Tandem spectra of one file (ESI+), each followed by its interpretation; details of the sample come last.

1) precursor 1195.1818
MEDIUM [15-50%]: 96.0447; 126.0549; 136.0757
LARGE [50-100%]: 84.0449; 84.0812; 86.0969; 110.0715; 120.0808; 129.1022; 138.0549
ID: Small ions: 120.0808 C8H10N+, 110.0715 C5H8N3+, 96.0447 C5H6NO+, 86.0969 C5H12N+, 84.0812 C5H10N+, 84.0449 C4H6NO+. Often a marker: 120.0808 (phenylalanine immonium), 110.0715 (histidine immonium), 84.0812 (lysine or pipecolate immonium); isomers are possible. No formula scored well. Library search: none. Retention time: 5.9 min.

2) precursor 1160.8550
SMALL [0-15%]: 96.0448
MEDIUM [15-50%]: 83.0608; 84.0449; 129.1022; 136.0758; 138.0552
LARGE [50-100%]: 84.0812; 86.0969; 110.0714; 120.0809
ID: Small ions: 138.0552 C7H8NO2+, 120.0809 C8H10N+, 110.0714 C5H8N3+, 96.0448 C5H6NO+, 86.0969 C5H12N+, 84.0812 C5H10N+, 84.0449 C4H6NO+, 83.0608 C4H7N2+. Often a marker: 120.0809 (phenylalanine immonium), 110.0714 (histidine immonium), 86.0969 (leucine or isoleucine immonium); isomers are possible. No formula scored well. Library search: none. Retention time: 6.1 min.

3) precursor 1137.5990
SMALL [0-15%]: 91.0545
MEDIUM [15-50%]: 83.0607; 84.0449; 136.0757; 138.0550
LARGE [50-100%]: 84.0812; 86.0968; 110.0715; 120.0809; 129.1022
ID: Small ions: 120.0809 C8H10N+, 110.0715 C5H8N3+, 91.0545 C7H7+, 86.0968 C5H12N+, 84.0812 C5H10N+, 84.0449 C4H6NO+, 83.0607 C4H7N2+. Often a marker: 120.0809 (phenylalanine immonium), 110.0715 (histidine immonium), 86.0968 (leucine or isoleucine immonium); isomers are possible. No formula scored well. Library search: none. Retention time: 6.1 min.

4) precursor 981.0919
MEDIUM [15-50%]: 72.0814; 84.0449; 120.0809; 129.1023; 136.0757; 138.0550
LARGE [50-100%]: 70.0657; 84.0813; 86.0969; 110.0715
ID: Small ions: 120.0809 C8H10N+, 110.0715 C5H8N3+, 86.0969 C5H12N+, 84.0813 C5H10N+, 84.0449 C4H6NO+, 72.0814 C4H10N+, 70.0657 C4H8N+. Often a marker: 120.0809 (phenylalanine immonium), 110.0715 (histidine immonium), 84.0813 (lysine or pipecolate immonium); isomers are possible. No formula scored well. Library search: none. Retention time: 6.0 min.

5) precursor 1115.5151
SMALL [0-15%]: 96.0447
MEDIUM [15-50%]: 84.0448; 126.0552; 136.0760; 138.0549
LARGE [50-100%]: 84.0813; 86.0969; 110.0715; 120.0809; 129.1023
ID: Small ions: 136.0760 C8H10NO+, 126.0552 C6H8NO2+, 120.0809 C8H10N+, 110.0715 C5H8N3+, 96.0447 C5H6NO+, 86.0969 C5H12N+, 84.0813 C5H10N+, 84.0448 C4H6NO+. Often a marker: 136.0760 (tyrosine immonium), 120.0809 (phenylalanine immonium), 110.0715 (histidine immonium); isomers are possible. No formula scored well. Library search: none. Retention time: 5.9 min.

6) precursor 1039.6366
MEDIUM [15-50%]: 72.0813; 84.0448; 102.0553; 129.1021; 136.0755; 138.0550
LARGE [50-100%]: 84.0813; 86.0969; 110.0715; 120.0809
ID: Small ions: 120.0809 C8H10N+, 110.0715 C5H8N3+, 102.0553 C4H8NO2+, 86.0969 C5H12N+, 84.0813 C5H10N+, 84.0448 C4H6NO+, 72.0813 C4H10N+. Often a marker: 120.0809 (phenylalanine immonium), 110.0715 (histidine immonium), 86.0969 (leucine or isoleucine immonium); isomers are possible. No formula scored well. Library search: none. Retention time: 6.1 min.

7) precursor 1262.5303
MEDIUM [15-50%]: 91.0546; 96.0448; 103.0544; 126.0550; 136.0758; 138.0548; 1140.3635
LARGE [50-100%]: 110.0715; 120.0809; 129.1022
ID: Small ions: 120.0809 C8H10N+, 110.0715 C5H8N3+, 103.0544 C8H7+, 96.0448 C5H6NO+, 91.0546 C7H7+. Often a marker: 120.0809 (phenylalanine immonium), 110.0715 (histidine immonium), 91.0546 (benzyl or tropylium); isomers are possible. No formula scored well. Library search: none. Retention time: 6.1 min.

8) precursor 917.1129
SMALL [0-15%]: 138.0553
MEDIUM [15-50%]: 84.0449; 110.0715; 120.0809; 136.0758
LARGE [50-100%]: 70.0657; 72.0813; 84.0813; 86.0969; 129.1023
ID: Small ions: 138.0553 C7H8NO2+, 120.0809 C8H10N+, 110.0715 C5H8N3+, 86.0969 C5H12N+, 84.0813 C5H10N+, 84.0449 C4H6NO+, 72.0813 C4H10N+, 70.0657 C4H8N+. Often a marker: 120.0809 (phenylalanine immonium), 110.0715 (histidine immonium), 84.0813 (lysine or pipecolate immonium); isomers are possible. No formula scored well. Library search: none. Retention time: 6.0 min.

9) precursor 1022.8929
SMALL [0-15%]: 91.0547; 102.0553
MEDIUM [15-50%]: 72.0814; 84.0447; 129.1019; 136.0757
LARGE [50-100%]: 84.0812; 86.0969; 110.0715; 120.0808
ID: Small ions: 120.0808 C8H10N+, 110.0715 C5H8N3+, 102.0553 C4H8NO2+, 91.0547 C7H7+, 86.0969 C5H12N+, 84.0812 C5H10N+, 84.0447 C4H6NO+, 72.0814 C4H10N+. Often a marker: 120.0808 (phenylalanine immonium), 110.0715 (histidine immonium), 86.0969 (leucine or isoleucine immonium); isomers are possible. No formula scored well. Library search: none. Retention time: 6.2 min.

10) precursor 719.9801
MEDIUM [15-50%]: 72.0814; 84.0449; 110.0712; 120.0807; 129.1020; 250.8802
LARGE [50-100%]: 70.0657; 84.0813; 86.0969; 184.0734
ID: Small ions: 120.0807 C8H10N+, 110.0712 C5H8N3+, 86.0969 C5H12N+, 84.0813 C5H10N+, 84.0449 C4H6NO+, 72.0814 C4H10N+, 70.0657 C4H8N+. Often a marker: 120.0807 (phenylalanine immonium), 110.0712 (histidine immonium), 84.0813 (lysine or pipecolate immonium); isomers are possible. No formula scored well. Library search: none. Retention time: 5.9 min.

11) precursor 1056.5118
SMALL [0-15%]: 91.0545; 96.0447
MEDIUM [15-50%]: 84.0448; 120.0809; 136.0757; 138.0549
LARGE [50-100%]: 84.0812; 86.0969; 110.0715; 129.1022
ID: Small ions: 120.0809 C8H10N+, 110.0715 C5H8N3+, 96.0447 C5H6NO+, 91.0545 C7H7+, 86.0969 C5H12N+, 84.0812 C5H10N+, 84.0448 C4H6NO+. Often a marker: 120.0809 (phenylalanine immonium), 110.0715 (histidine immonium), 84.0812 (lysine or pipecolate immonium); isomers are possible. No formula scored well. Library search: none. Retention time: 5.9 min.

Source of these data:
Organism: Mus musculus
Mass spectrometer: Q Exactive
Study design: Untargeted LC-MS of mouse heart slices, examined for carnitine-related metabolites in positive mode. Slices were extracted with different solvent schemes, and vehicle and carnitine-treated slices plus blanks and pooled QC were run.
Latitude and longitude as deposited: 35.19 N, 97.44 W
Method: C8 column, positive mode, Q Exactive
Extract: methanol-water (1:1)
Material: heart slices
Dataset: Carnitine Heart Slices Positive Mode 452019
